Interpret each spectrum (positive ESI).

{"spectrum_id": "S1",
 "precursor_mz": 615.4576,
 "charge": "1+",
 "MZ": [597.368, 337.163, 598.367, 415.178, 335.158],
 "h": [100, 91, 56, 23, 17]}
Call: Best ion formula, uncertain: C36H64NaO6+. Retention 7.1 min.

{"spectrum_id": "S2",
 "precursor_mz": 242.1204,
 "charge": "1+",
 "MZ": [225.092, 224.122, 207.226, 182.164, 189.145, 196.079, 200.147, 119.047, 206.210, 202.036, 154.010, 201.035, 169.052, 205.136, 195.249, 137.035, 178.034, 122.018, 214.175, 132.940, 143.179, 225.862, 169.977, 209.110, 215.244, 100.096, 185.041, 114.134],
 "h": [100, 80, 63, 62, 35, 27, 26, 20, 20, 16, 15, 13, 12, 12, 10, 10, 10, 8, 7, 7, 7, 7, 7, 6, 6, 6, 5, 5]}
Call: Neutral losses: C2H6O to 196.079. Retention 4.8 min.

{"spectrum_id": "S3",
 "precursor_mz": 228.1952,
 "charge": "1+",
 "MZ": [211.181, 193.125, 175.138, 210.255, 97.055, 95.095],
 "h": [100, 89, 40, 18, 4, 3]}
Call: Best ion formula, uncertain: C13H26NO2+. Much of the strong signal is not assigned to this ion. Retention 9.7 min.

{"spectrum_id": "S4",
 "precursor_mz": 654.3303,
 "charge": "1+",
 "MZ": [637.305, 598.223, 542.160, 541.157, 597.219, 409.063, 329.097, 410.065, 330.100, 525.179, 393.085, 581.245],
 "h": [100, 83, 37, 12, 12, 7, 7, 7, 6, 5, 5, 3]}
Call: Neutral losses: NH3 to 637.305. Best ion formula, uncertain: C33H54NO8P2+. The call may need more than this one scan. Retention 9.6 min.

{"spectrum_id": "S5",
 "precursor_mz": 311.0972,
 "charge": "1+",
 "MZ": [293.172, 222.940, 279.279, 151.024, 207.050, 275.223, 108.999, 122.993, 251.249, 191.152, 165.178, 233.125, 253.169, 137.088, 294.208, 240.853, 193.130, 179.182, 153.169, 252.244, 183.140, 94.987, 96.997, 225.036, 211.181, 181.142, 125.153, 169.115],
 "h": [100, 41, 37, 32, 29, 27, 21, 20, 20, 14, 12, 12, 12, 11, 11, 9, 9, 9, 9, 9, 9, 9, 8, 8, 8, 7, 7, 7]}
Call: Likely siloxane background ion. This scan alone may not settle the call. Retention 10.1 min.

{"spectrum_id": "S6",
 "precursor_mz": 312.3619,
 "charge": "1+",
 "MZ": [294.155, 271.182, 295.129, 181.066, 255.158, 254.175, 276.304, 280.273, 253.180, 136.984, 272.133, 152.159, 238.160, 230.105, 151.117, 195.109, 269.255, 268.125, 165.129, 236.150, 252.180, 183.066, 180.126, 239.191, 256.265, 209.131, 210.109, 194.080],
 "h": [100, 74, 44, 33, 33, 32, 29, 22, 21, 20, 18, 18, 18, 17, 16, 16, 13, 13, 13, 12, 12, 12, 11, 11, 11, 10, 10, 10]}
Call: Best ion formula, uncertain: C21H46N+. Much of the strong signal is not assigned to this ion. Retention 10.3 min.

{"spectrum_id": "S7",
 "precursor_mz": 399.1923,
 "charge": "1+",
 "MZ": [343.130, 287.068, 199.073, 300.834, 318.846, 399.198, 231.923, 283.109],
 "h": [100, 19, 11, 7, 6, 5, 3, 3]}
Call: Neutral losses: C4H8 to 343.130. Best ion formula, uncertain: C22H27N2O5+. This scan alone may not settle the call. Retention 5.3 min.

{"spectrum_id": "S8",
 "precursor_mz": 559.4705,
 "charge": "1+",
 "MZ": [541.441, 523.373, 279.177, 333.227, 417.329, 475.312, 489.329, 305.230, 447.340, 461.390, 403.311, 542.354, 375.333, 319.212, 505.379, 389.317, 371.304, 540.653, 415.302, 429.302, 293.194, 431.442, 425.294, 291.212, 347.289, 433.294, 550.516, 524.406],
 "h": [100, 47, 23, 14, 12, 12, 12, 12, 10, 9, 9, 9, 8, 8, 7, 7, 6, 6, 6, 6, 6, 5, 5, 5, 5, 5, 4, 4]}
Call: Composition C36H63O4+; not identified further. This scan alone may not settle the call. Much of the strong signal is not assigned to this ion. Retention 11.0 min.

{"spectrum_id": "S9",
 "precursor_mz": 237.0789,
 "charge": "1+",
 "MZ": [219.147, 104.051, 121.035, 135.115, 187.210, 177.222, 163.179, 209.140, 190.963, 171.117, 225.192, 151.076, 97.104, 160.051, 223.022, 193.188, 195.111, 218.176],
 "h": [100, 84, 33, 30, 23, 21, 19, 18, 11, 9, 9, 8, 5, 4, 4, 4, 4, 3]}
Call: Not annotated. Retention 10.0 min.

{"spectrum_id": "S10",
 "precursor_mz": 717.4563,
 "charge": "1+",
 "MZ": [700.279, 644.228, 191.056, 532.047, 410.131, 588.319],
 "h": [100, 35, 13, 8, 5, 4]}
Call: Best ion formula, uncertain: C42H61N4O6+. This scan alone may not settle the call. Much of the strong signal is not assigned to this ion. Retention 10.5 min.

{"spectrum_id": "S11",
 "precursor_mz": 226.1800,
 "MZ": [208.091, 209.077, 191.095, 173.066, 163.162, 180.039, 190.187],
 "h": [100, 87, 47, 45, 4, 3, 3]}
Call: Composition C13H24NO2+; not identified further. This scan alone may not settle the call. Much of the strong signal is not assigned to this ion. Retention 9.8 min.

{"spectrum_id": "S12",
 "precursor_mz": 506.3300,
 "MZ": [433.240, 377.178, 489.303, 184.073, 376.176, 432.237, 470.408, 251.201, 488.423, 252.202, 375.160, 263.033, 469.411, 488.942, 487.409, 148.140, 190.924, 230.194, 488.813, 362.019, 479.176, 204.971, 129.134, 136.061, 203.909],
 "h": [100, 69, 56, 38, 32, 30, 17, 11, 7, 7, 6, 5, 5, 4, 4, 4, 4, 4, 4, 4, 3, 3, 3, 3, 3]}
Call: Candidate ion formulas, none certain: C29H48NO4S+ 0.15. Retention 6.1 min.

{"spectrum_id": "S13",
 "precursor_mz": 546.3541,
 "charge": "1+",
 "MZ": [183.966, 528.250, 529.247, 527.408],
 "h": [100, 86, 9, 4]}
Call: Composition C28H53NO7P+; not identified further. This scan alone may not settle the call. Much of the strong signal is not assigned to this ion. Retention 7.1 min.

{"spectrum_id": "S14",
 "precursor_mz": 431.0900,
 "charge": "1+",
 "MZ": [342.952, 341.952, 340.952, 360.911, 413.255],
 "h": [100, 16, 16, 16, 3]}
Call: Likely inorganic or metal-containing ion. Retention 9.4 min.

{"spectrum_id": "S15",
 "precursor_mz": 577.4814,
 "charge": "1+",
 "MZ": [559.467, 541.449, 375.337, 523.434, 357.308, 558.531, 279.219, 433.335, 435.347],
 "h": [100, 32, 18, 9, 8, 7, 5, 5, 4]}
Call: Best ion formula, uncertain: C36H65O5+. Retention 7.4 min.

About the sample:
Organism or sample type: Homo sapiens
Mass spectrometer: LTQ Velos ETD
Clinical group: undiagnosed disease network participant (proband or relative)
Material: blood plasma
Method: LC-MS/MS lipidomics, positive mode
Study: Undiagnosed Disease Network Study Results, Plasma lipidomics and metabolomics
